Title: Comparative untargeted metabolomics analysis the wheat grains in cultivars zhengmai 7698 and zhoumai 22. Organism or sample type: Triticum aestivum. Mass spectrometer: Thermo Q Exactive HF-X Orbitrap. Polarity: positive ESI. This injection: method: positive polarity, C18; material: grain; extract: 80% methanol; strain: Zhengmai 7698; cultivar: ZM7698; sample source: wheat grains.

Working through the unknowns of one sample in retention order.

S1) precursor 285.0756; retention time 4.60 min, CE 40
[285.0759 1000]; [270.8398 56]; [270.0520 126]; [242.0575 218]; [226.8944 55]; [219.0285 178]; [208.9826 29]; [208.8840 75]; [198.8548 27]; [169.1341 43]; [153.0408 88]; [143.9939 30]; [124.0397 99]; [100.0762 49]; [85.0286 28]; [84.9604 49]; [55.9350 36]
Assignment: Low-mass fragments fit 124.0397 C6H6NO2+, 100.0762 C5H10NO+, 85.0286 C4H5O2+. The spectrum may be mixed.

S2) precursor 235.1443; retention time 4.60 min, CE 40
[235.1439 656] "C13H19N2O2+ (precursor)"; [221.9067 20]; [220.9061 154]; [220.8841 25]; [210.9213 26]; [208.8829 34]; [202.8957 58]; [192.9112 55]; [189.1032 18]; [179.1076 21]; [176.0711 33]; [174.9004 72]; [160.0760 186] "C10H10NO+ (C3H9NO lost)"; [156.8893 31]; [148.0757 18]; [146.0599 67] "C9H8NO+ (C4H11NO lost)"; [119.0851 17]; [118.0864 24]; [98.9759 20]; [88.0760 55] "C4H10NO+"; [86.0969 1000] "C5H12N+"; [84.9599 47]; [72.9378 31]; [72.0814 275] "C4H10N+"; [58.0658 44] "C3H8N+"; [57.0705 19]; [56.9655 34]; [55.9353 19]
Assignment: Ion formula probably C13H19N2O2+. This ion alone may not settle the call. The spectrum may be mixed.

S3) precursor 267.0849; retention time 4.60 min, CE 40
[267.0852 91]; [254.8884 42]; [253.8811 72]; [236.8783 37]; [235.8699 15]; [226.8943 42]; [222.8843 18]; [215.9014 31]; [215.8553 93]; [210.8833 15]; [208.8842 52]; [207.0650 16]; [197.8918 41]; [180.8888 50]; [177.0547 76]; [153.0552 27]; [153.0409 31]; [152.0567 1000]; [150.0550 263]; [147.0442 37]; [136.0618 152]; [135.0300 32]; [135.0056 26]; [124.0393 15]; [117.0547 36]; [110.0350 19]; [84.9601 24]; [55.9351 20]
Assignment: The ion is C13H15O6+. This scan alone may not settle the call. Much of the strong signal is not assigned to this ion. The spectrum may be mixed.

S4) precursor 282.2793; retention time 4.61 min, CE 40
[282.2791 1000] "C18H36NO+ (precursor)"; [265.2522 184] "C18H33O+ (NH3 lost)"; [253.8811 172]; [247.2418 187] "C18H31+ (H2O + NH3 lost)"; [226.8946 74]; [220.1373 63]; [197.8908 124]; [180.8877 108]; [150.0776 72]; [136.0616 89]; [135.1166 90] "C10H15+"; [121.1013 83] "C9H13+"; [114.0915 79] "C6H12NO+"; [111.1170 81] "C8H15+"; [109.1012 89] "C8H13+"; [100.0759 58] "C5H10NO+"; [97.1016 191] "C7H13+"; [97.0650 72] "C6H9O+"; [95.0857 88] "C7H11+"; [93.0703 58] "C7H9+"; [83.0861 176] "C6H11+"; [81.0704 101] "C6H9+"; [71.0859 101] "C5H11+"; [69.0706 249] "C5H9+"; [67.0549 61] "C5H7+"; [57.0707 141] "C4H9+"; [55.9350 77]; [55.0550 129] "C4H7+"
Assignment: Tentatively the lipid FA 18:1 amide (C18H35NO, [M+H]+).

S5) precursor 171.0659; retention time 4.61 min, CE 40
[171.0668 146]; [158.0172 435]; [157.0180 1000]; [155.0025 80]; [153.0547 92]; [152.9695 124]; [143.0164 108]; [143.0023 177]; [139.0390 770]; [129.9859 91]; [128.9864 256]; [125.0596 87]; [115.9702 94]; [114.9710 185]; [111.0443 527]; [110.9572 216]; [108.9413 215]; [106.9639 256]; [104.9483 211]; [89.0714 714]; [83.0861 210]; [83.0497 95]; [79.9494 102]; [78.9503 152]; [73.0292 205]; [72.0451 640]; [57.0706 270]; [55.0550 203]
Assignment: The ion is C8H11O4+. This scan alone may not settle the call. Much of the strong signal is not assigned to this ion. The spectrum may be mixed.

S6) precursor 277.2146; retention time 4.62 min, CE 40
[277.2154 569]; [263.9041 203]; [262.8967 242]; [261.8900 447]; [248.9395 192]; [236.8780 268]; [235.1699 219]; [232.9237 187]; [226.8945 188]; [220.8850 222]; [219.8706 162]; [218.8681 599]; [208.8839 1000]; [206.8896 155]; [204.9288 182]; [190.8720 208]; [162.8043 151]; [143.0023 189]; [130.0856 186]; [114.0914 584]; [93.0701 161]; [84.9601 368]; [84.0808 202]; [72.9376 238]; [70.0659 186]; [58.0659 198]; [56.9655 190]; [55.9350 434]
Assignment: Likely inorganic or metal-containing ion. The spectrum may be mixed.

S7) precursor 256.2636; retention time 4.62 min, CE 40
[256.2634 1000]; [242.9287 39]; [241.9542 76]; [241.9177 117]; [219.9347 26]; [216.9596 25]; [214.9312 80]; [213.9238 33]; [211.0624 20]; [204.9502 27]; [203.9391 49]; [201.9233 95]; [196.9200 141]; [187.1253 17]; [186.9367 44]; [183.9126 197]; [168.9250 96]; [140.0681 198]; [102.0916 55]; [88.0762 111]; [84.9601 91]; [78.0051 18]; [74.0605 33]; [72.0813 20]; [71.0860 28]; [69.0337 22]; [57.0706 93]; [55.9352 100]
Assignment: Ion C16H34NO+, likely [M+H]+ of C16H33NO; structure open.

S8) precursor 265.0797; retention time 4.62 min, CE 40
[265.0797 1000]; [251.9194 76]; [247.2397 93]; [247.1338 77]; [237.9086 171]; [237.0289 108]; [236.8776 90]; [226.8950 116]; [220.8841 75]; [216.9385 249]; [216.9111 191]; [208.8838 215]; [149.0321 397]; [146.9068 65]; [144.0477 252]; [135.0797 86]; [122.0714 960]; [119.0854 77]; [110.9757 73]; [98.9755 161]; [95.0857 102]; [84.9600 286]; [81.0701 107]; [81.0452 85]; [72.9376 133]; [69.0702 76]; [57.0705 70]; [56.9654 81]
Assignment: The ion is C10H14N2NaO5+. This scan alone may not settle the call. The spectrum may be mixed.

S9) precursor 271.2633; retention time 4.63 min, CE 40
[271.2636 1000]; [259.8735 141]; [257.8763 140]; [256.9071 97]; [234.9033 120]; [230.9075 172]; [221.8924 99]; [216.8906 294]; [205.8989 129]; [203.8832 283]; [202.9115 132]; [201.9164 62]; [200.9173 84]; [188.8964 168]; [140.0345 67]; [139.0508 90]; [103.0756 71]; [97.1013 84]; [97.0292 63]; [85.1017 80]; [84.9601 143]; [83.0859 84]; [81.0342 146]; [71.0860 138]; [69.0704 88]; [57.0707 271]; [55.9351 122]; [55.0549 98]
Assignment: Ion C17H35O2+, likely [M+H]+ of C17H34O2; structure open.

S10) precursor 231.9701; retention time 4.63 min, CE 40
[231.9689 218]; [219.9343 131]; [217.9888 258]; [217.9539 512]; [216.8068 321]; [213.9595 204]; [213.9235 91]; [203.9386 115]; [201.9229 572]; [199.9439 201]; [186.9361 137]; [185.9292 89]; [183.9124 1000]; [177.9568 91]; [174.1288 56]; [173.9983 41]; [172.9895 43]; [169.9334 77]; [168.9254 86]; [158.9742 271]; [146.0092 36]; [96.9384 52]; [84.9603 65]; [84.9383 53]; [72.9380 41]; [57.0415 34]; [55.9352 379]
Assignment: Likely inorganic or metal-containing ion.

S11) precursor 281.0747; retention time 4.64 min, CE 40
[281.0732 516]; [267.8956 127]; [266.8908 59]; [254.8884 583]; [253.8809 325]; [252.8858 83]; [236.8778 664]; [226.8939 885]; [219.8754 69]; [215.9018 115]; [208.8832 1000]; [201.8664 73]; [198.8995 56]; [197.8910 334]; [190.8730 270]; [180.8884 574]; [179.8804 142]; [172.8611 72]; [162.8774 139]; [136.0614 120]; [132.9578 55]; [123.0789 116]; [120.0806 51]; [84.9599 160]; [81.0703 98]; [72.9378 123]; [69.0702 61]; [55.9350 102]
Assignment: Likely inorganic or metal-containing ion. The spectrum may be mixed.

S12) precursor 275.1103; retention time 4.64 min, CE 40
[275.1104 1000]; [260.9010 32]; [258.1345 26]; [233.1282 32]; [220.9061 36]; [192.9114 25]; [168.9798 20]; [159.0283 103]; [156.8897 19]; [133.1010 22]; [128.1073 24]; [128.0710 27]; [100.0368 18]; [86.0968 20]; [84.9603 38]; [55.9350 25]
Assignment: Low-mass fragments fit 133.1010 C10H13+, 128.1073 C7H14NO+, 128.0710 C6H10NO2+, 86.0968 C5H12N+. Possible markers: 86.0968 (leucine or isoleucine immonium).

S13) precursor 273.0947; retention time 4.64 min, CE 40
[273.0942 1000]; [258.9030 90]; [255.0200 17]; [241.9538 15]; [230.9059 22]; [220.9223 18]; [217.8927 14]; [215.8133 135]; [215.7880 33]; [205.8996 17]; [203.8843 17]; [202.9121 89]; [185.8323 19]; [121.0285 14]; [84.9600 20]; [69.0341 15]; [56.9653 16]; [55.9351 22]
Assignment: Likely inorganic or metal-containing ion. This scan alone may not settle the call.

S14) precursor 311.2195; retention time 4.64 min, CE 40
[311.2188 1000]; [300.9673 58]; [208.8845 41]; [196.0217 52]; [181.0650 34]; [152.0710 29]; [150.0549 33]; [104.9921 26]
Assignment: Ion formula probably C16H32NaO4+. This ion alone may not settle the call.

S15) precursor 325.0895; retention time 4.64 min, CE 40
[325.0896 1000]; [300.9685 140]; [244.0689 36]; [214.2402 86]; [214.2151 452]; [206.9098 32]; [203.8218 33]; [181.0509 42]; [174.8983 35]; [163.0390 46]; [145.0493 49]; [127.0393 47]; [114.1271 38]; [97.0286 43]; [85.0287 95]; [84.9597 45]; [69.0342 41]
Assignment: Ion formula probably C13H18NaO8+. This scan alone may not settle the call.

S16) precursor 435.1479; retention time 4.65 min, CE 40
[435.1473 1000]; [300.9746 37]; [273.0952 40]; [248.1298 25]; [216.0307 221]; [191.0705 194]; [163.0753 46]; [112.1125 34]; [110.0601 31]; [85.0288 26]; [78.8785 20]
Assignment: Mass differences fit C6H10O5 to 273.0952. Low-mass fragments fit 112.1125 C7H14N+, 85.0288 C4H5O2+. Formula candidates: C23H23N4O3S+, score 0.25.

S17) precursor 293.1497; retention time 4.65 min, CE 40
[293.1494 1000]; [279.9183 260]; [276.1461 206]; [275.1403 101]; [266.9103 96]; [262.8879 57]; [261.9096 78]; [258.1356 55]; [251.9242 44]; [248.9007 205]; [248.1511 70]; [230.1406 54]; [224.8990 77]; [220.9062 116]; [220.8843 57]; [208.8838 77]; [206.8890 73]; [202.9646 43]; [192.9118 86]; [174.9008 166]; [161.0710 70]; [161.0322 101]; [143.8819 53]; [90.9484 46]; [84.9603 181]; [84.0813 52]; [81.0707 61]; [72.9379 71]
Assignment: Mass differences fit H2O to 275.1403. Low-mass fragments fit 84.0813 C5H10N+, 81.0707 C6H9+. Possible markers: 84.0813 (lysine or pipecolate immonium). The spectrum may be mixed.

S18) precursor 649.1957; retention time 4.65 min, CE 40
[649.1947 1000] "C25H38NaO18+ (precursor)"; [590.3057 10]; [509.1494 35]; [493.1523 26] "C18H30NaO14+"; [487.1389 31]; [449.1243 12]; [433.1293 11]; [421.1332 30]; [407.1173 16]; [365.1054 72] "C12H22NaO11+"; [363.0900 27] "C12H20NaO11+"; [347.0947 71] "C12H20NaO10+"; [329.0825 19] "C21H13O4+"; [300.9512 16]; [201.0374 38] "C6H10NaO6+"; [188.8225 10]; [161.0440 11] "C6H9O5+"; [139.9298 11]
Assignment: [M+Na]+ of C25H38O18; a weak lead is COc1cc(OC2OC(COC3OC(COC4OC(CO)C(O)C(O)C4O)C(O)C(O)C3O)C(O)C(O)C2O)ccc1O or something close to it.

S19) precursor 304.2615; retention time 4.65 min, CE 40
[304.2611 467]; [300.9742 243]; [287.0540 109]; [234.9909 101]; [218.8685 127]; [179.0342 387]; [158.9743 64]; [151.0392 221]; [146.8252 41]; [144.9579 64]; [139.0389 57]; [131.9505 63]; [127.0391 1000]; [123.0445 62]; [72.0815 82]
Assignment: Ion formula probably C18H35NNaO+. This ion alone may not settle the call.
